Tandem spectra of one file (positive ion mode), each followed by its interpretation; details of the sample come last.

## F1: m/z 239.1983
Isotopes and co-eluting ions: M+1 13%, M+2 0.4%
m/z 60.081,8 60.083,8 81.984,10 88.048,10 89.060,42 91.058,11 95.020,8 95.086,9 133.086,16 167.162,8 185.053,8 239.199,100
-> Composition C13H28NaO2+; not identified further. Another ion of the same compound would help confirm this. Observed at 5.5 min. Energy setting: 35.

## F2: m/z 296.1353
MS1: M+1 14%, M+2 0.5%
m/z 164.094,100(C7H10N5+) 296.137,20(precursor)
-> [M+H]+ of C12H17N5O4; a weak lead is N6,N6-Dimethyladenosine, CN(C)c1ncnc2c1ncn2C1OC(CO)C(O)C1O or something close to it. Likely class: Purine nucleosides. This scan alone may not settle the call. Observed at 5.5 min. Energy setting: 35.
Possible structures for C12H17N5O4 [M+H]+ (probability): N6,N6-Dimethyladenosine, CN(C)c1ncnc2c1ncn2C1OC(CO)C(O)C1O, p=0.28 | something else, p=0.72

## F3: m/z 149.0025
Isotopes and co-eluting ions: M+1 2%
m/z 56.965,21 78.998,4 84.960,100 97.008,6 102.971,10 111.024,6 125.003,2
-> Reads as calcium adduct ion (CaC5H5N2O+). Observed at 5.6 min. Energy setting: 35.

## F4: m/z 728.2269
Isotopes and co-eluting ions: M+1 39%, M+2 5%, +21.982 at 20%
m/z 84.045,8(C4H6NO+) 120.045,10(C7H6NO+) 148.061,4 168.066,10(C8H10NO3+) 176.057,10(C7H6N5O+) 195.076,4 214.072,10(C9H12NO5+) 241.083,10(C10H13N2O5+) 259.093,10(C10H15N2O6+) 277.104,5(C10H17N2O7+) 295.095,100(C14H11N6O2+) 313.105,10 340.117,6(C15H14N7O3+) 341.101,14(C15H13N6O4+) 388.136,6 452.134,8 710.223,8 728.230,12(precursor)
-> C30H34N9O13+; most likely C30H33N9O13 as [M+H]+. No structure assigned. Likely class: Carboxylic acids and derivatives. Observed at 5.6 min. Energy setting: 35.
Possible structures for C30H33N9O13 [M+H]+ (probability): Nc1nc2ncc(CN(C=O)c3ccc(C(=O)NC(CCC(=O)NC(CCC(=O)NC(CCC(=O)O)C(=O)O)C(=O)O)C(=O)O)cc3)nc2c(=O)[nH]1, p=0.15 | something else, p=0.85

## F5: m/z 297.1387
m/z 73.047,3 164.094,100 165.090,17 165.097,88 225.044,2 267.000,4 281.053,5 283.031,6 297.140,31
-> [M+H]+ of C12H17N5O4; a weak lead is N6,N6-Dimethyladenosine, CN(C)c1ncnc2c1ncn2C1OC(CO)C(O)C1O or something close to it. The selected precursor is its M+1 isotope peak. The spectrum may be mixed. Observed at 5.6 min. Energy setting: 35.

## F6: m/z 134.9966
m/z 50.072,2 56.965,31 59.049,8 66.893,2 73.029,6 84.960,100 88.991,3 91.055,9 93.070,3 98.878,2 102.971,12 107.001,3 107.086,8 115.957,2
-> Reads as calcium adduct ion (CaC2H7O4+). The spectrum may be mixed. Observed at 5.6 min. Energy setting: 35.

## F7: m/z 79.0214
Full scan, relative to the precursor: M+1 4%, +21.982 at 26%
m/z 50.447,6 52.486,6 53.621,6 54.590,6 55.190,6 56.574,5 57.196,6 61.011,29(C2H5S+ loss of H2O) 62.019,6 63.595,6 63.998,100 66.971,6 68.488,7 76.546,6 79.022,74(precursor)
-> [M+H]+ of C2H6OS: Dimethyl sulfoxide, C[S+](C)[O-]. Observed at 5.6 min. Energy setting: 35.
Possible structures for C2H6OS [M+H]+ (probability): Dimethyl sulfoxide, C[S+](C)[O-], p=0.90 | something else, p=0.10

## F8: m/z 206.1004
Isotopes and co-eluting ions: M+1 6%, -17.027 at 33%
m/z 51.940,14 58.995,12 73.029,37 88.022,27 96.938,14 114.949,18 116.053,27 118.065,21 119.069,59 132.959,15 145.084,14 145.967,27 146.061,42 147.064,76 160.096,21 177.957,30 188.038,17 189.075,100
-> Composition C11H13N2O2+; not identified further. The selected precursor is its M+1 isotope peak. Observed at 5.6 min. Energy setting: 35.

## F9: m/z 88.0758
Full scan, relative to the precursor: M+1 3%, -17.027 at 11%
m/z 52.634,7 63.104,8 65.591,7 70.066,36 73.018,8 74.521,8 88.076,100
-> Composition C4H10NO+; not identified further. This scan alone may not settle the call. Observed at 5.6 min. Energy setting: 35.

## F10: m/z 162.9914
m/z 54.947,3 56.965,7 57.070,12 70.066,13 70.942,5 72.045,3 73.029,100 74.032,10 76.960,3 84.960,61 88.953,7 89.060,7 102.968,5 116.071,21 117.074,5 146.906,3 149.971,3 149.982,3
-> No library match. No formula scored well. The spectrum may be mixed. Observed at 5.6 min. Energy setting: 35.

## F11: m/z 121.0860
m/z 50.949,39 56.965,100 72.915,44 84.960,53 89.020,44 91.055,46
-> Ion formula probably C5H13O3+. This scan alone may not settle the call. Much of the strong signal is not assigned to this ion. The spectrum may be mixed. Observed at 5.7 min. Energy setting: 35.

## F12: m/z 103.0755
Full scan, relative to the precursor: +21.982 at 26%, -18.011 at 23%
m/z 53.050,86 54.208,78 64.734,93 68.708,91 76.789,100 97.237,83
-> Ion formula probably C5H11O2+. This scan alone may not settle the call. Much of the strong signal is not assigned to this ion. Observed at 5.7 min. Energy setting: 35.

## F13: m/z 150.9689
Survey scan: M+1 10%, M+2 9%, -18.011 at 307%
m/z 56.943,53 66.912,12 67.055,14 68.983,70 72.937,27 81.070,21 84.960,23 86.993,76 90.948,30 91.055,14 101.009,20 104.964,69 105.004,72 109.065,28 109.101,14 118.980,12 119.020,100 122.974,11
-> Reads as iron adduct ion (FeC2H7O4+). Observed at 5.7 min. Energy setting: 35.

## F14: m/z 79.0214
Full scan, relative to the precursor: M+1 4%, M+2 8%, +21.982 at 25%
m/z 52.483,5 56.313,6 61.011,23(C2H5S+ loss of H2O) 62.019,9 62.990,6(CH3OS+ loss of CH4) 63.998,100 68.581,6 74.621,5 79.022,86(precursor)
-> [M+H]+ of C2H6OS: Dimethyl sulfoxide, C[S+](C)[O-]. Observed at 5.7 min. Energy setting: 35.
Possible structures for C2H6OS [M+H]+ (probability): Dimethyl sulfoxide, C[S+](C)[O-], p=0.90 | something else, p=0.10

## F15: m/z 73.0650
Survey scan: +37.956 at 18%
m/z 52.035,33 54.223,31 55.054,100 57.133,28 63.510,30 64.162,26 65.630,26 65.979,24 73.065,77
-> Composition C4H9O+; not identified further. Much of the strong signal is not assigned to this ion. Observed at 5.7 min. Energy setting: 35.

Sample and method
Species: Vibrio cholerae
Instrument: Thermo Fusion Orbitrap
Sample: material: bacterial cells; method: rp pos; strain: N16961 background
Project: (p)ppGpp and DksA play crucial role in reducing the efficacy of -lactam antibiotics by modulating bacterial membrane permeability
